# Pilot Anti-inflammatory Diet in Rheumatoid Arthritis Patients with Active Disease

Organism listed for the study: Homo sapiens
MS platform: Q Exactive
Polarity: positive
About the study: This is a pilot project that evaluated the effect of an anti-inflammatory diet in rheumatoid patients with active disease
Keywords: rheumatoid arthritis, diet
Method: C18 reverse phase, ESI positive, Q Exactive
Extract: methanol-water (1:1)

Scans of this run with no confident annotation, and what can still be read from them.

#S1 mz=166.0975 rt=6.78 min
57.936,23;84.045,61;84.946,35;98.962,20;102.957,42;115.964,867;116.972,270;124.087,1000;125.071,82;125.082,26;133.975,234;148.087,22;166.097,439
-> Ion formula C8H12N3O+; adduct and structure open. A better scan would help confirm this.

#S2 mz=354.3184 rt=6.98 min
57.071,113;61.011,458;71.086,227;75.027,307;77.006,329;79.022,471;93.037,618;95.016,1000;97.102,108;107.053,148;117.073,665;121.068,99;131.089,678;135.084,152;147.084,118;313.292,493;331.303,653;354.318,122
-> Low-mass fragments fit 97.102 C7H13+, 71.086 C5H11+. No confident formula. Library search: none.

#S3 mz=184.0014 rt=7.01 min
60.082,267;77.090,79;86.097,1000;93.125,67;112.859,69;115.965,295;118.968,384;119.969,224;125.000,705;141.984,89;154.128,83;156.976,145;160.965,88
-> Likely inorganic or metal-containing ion.

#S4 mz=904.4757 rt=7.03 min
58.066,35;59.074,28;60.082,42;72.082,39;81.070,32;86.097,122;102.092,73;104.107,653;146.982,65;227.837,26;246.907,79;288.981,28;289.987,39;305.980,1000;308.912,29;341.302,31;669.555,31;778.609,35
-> Low-mass fragments fit 104.107 C5H14NO+, 102.092 C5H12NO+, 86.097 C5H12N+. Often a marker: 104.107 (choline); isomers are possible. No confident formula. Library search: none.

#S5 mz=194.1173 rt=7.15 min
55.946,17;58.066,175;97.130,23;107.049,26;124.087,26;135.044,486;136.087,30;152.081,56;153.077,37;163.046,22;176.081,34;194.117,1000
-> C11H16NO2+; most likely C11H15NO2 as [M+H]+. No structure assigned. A better scan would help confirm this.
Structure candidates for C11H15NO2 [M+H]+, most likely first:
1,3-Benzodioxolylbutanamine, CCC(N)Cc1ccc2c(c1)OCO2, p=10%
3-[[ethyl(methyl)amino]methyl]benzoic acid, CCN(C)Cc1cccc(C(=O)O)c1, p=3%
CNC(C)Cc1cccc(C(=O)O)c1 (in silico), p=3%
something else, p=84%
Annotated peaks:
194.117 = C11H16NO2+ (precursor)
135.044 = C8H7O2+ (C3H9N lost)
107.049 = C7H7O+ (C4H9NO lost)
58.066 = C3H8N+ (C8H8O2 lost)

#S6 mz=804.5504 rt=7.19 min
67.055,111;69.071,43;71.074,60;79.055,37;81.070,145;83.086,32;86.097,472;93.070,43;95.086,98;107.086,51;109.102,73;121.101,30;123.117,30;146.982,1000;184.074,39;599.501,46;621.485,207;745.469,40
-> A weak lead: PC 36:4, C44H80NO8P, [M+Na]+.
Annotated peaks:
599.501 = C37H68NaO4+
146.982 = C2H5NaO4P+
109.102 = C8H13+
107.086 = C8H11+
95.086 = C7H11+
93.070 = C7H9+
86.097 = C5H12N+
81.070 = C6H9+
69.071 = C5H9+
67.055 = C5H7+

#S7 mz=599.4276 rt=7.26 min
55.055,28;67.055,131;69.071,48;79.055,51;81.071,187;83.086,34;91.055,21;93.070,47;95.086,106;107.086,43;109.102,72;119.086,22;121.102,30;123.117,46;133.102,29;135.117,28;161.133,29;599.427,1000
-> Tentatively Daucosterol, CCC(CCC(C)C1CCC2C3CC=C4CC(OC5OC(CO)C(O)C(O)C5O)CCC4(C)C3CCC12C)C(C)C or a related isomer (C35H60O6, [M+Na]+).
Structure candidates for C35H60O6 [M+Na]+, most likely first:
Daucosterol, CCC(CCC(C)C1CCC2C3CC=C4CC(OC5OC(CO)C(O)C(O)C5O)CCC4(C)C3CCC12C)C(C)C, p=26%
something else, p=74%
Annotated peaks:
599.427 = C35H60NaO6+ (precursor)
161.133 = C12H17+
135.117 = C10H15+
133.102 = C10H13+
123.117 = C9H15+
121.102 = C9H13+
119.086 = C9H11+
109.102 = C8H13+
107.086 = C8H11+
95.086 = C7H11+
93.070 = C7H9+
91.055 = C7H7+
83.086 = C6H11+
81.071 = C6H9+
79.055 = C6H7+
69.071 = C5H9+
67.055 = C5H7+
55.055 = C4H7+

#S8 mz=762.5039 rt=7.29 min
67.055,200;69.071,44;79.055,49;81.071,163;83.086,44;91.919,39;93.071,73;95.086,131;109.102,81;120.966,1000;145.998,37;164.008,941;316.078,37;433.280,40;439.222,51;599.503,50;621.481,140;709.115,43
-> Ion formula C41H74NNaO8P+; adduct and structure open. Class: Glycerophospholipids.
Annotated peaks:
439.222 = C21H37NaO6P+
164.008 = C2H8NNaO4P+
109.102 = C8H13+
95.086 = C7H11+
93.071 = C7H9+
83.086 = C6H11+
81.071 = C6H9+
79.055 = C6H7+
69.071 = C5H9+
67.055 = C5H7+

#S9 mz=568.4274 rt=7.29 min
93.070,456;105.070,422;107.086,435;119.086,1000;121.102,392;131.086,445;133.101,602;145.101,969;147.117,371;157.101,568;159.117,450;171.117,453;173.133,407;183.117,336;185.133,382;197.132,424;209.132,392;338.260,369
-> Low-mass fragments fit 173.133 C13H17+, 171.117 C13H15+, 159.117 C12H15+, 157.101 C12H13+, 147.117 C11H15+, 145.101 C11H13+, 133.101 C10H13+, 131.086 C10H11+, 121.102 C9H13+, 119.086 C9H11+, 107.086 C8H11+, 105.070 C8H9+, 93.070 C7H9+. Candidate ion formulas, none certain: C36H59NO2P+ (score 0.14, explains 100%). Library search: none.

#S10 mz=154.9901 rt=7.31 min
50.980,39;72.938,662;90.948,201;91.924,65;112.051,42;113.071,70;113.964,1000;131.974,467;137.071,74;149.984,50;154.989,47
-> Likely inorganic or metal-containing ion.

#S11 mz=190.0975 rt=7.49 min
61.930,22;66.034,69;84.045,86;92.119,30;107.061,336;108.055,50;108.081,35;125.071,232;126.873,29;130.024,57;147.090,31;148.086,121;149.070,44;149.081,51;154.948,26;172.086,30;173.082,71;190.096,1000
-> Low-mass fragments fit 108.081 C7H10N+, 108.055 C5H6N3+, 107.061 C6H7N2+, 84.045 C4H6NO+, 66.034 C4H4N+. Often a marker: 84.045 (glutamate or glutamine fragment); isomers are possible. No confident formula. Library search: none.

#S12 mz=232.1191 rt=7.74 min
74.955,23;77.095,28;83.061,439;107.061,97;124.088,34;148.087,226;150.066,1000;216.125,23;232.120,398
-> Ion formula probably C11H14N5O+. The call may need more than this one scan.
Annotated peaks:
232.120 = C11H14N5O+ (precursor)
150.066 = C7H8N3O+ (C4H6N2 lost)
148.087 = C8H10N3+ (C3H4N2O lost)
107.061 = C6H7N2+ (C5H7N3O lost)
83.061 = C4H7N2+ (C7H7N3O lost)

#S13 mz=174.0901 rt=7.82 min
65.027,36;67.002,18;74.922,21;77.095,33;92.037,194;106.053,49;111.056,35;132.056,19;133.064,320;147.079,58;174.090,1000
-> Precursor loses HCN to 147.079. No confident formula. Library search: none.

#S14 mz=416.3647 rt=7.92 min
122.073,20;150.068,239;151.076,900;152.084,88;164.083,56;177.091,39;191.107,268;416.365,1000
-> Candidate ion formulas, none certain: C24H51NO2P+ (score 0.25, explains 100%). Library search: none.

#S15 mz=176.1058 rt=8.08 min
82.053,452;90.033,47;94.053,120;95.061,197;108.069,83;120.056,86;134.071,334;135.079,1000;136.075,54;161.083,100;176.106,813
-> Low-mass fragments fit 161.083 C8H9N4+, 134.071 C7H8N3+, 120.056 C6H6N3+. No confident formula. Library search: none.

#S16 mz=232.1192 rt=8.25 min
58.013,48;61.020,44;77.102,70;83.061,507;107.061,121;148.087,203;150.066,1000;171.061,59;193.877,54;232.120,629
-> Ion formula probably C11H14N5O+. The call may need more than this one scan.
Annotated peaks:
232.120 = C11H14N5O+ (precursor)
150.066 = C7H8N3O+ (C4H6N2 lost)
148.087 = C8H10N3+ (C3H4N2O lost)
107.061 = C6H7N2+ (C5H7N3O lost)
83.061 = C4H7N2+ (C7H7N3O lost)

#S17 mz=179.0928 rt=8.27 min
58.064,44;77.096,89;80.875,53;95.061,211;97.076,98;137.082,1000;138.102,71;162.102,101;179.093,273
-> C8H11N4O+; most likely C8H10N4O as [M+H]+. No structure assigned.
Structure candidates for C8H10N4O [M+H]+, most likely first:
CC(=O)Nc1c(C#N)c(C)nn1C (in silico), p=11%
something else, p=89%
Annotated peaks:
179.093 = C8H11N4O+ (precursor)
137.082 = C6H9N4+ (C2H2O lost)
97.076 = C5H9N2+ (C3H2N2O lost)
95.061 = C5H7N2+ (C3H4N2O lost)

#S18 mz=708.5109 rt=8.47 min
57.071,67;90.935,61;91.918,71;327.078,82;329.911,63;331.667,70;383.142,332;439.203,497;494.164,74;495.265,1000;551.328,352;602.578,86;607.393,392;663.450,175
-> Low-mass fragments fit 57.071 C4H9+. Candidate ion formulas, none certain: C44H71NO4P+ (score 0.14, explains 67%). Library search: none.

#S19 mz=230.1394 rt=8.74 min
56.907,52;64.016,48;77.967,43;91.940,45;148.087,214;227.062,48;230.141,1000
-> Ion formula probably C12H16N5+. A better scan would help confirm this.

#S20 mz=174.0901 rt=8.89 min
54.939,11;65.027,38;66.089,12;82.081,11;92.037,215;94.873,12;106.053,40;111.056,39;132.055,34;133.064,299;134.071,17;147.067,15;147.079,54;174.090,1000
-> Precursor loses HCN to 147.079. Low-mass fragments fit 134.071 C7H8N3+, 132.055 C7H6N3+. No confident formula. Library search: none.

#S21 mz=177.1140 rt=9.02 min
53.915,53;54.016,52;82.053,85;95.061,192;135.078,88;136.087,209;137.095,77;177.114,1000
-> Ion formula probably C9H13N4+.
Annotated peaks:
177.114 = C9H13N4+ (precursor)
137.095 = C7H11N3+•
136.087 = C7H10N3+ (C2H3N lost)
95.061 = C5H7N2+ (C4H6N2 lost)

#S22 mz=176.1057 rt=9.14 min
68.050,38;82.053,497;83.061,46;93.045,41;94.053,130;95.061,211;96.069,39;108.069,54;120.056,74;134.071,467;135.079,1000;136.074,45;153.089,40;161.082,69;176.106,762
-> Low-mass fragments fit 134.071 C7H8N3+, 120.056 C6H6N3+. No confident formula. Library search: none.

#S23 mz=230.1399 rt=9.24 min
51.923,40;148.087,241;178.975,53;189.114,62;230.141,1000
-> Ion formula probably C12H16N5+.
Annotated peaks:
230.141 = C12H16N5+ (precursor)
189.114 = C10H13N4+ (C2H3N lost)
148.087 = C8H10N3+ (C4H6N2 lost)

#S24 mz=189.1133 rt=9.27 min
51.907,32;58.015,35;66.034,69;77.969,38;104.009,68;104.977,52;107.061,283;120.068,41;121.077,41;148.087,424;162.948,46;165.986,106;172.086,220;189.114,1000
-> Ion formula C10H13N4+; adduct and structure open. A better scan would help confirm this.
Annotated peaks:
189.114 = C10H13N4+ (precursor)
148.087 = C8H10N3+ (C2H3N lost)
121.077 = C7H9N2+ (C3H4N2 lost)
107.061 = C6H7N2+ (C4H6N2 lost)
66.034 = C4H4N+ (C6H9N3 lost)

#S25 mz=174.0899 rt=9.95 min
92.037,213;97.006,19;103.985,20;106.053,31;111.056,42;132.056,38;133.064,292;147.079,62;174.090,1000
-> Precursor loses HCN to 147.079. Low-mass fragments fit 132.056 C7H6N3+. No confident formula. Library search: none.
